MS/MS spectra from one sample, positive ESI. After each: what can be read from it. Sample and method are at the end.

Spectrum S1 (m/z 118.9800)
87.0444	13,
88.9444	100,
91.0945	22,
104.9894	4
Likely inorganic or metal-containing ion. This scan alone may not settle the call. (p = 0.78). RT 11.5 min.

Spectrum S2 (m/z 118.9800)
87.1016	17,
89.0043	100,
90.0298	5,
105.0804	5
Likely inorganic or metal-containing ion. This scan alone may not settle the call. (p = 0.78). RT 11.5 min.

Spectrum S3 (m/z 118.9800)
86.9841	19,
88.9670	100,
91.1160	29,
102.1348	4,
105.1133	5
Likely inorganic or metal-containing ion. This scan alone may not settle the call. (p = 0.78). RT 11.6 min.

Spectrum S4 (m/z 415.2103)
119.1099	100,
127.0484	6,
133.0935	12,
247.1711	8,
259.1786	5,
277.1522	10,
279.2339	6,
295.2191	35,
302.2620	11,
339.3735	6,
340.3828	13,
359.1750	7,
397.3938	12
Best ion formula, uncertain: C24H31O6+. This scan alone may not settle the call. Much of the strong signal is not assigned to this ion. RT 11.5 min.

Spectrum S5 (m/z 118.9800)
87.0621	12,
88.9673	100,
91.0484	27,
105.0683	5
Likely inorganic or metal-containing ion. This scan alone may not settle the call. (p = 0.78). RT 11.5 min.

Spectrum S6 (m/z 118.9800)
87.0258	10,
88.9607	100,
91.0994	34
Likely inorganic or metal-containing ion. This scan alone may not settle the call. (p = 0.78). RT 11.5 min.

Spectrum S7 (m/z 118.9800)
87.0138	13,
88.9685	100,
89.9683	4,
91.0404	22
Likely inorganic or metal-containing ion. This scan alone may not settle the call. (p = 0.78). RT 11.5 min.

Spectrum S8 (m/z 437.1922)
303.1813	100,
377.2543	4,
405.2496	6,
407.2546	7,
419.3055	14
Best ion formula, uncertain: C24H30NaO6+. Another ion of the same compound would help confirm this. RT 11.6 min.

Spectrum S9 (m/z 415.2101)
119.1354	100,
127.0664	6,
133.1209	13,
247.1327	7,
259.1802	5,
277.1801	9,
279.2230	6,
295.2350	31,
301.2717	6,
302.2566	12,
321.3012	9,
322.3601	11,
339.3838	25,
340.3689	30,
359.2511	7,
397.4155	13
Best ion formula, uncertain: C24H31O6+. This scan alone may not settle the call. Much of the strong signal is not assigned to this ion. RT 11.6 min.

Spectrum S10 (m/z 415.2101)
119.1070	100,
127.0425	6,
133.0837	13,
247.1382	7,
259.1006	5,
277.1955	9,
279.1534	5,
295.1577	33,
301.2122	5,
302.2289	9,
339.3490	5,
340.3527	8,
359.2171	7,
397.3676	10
Best ion formula, uncertain: C22H32NaO6+. This scan alone may not settle the call. (p = 0.78). RT 11.5 min.
Fragment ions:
- 119.1070 C6H15O2+
- 277.1955 C21H25+
- 301.2122 C18H30NaO2+
- 359.2171 C20H32NaO4+

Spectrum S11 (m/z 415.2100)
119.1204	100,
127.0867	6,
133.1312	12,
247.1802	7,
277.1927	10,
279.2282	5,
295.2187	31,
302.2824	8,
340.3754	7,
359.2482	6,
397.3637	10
Best ion formula, uncertain: C24H31O6+. This scan alone may not settle the call. Much of the strong signal is not assigned to this ion. RT 11.5 min.

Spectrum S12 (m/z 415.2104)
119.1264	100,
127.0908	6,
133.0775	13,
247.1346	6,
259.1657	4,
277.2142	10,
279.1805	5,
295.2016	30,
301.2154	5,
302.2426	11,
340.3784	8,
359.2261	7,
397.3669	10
Best ion formula, uncertain: C24H31O6+. This scan alone may not settle the call. Much of the strong signal is not assigned to this ion. RT 11.5 min.

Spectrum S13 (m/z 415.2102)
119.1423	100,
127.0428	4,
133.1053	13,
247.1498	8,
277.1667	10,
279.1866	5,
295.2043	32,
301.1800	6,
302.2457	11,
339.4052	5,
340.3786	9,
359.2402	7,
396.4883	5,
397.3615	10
Best ion formula, uncertain: C24H31O6+. This scan alone may not settle the call. Much of the strong signal is not assigned to this ion. RT 11.5 min.

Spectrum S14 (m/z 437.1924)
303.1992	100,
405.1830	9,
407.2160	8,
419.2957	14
Best ion formula, uncertain: C24H30NaO6+. Another ion of the same compound would help confirm this. Much of the strong signal is not assigned to this ion. RT 11.5 min.

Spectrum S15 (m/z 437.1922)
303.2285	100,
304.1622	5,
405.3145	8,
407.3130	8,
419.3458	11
Best ion formula, uncertain: C24H30NaO6+. Another ion of the same compound would help confirm this. Much of the strong signal is not assigned to this ion. RT 11.5 min.

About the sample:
Sample origin: Homo sapiens
Acquired on: LTQ Orbitrap Velos (Thermo Scientific)
Preparation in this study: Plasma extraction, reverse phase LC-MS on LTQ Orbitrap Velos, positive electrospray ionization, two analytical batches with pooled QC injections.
Run details: material: maternal plasma
Dataset: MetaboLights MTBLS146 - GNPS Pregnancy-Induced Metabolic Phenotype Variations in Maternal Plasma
Keywords: Homo sapiens
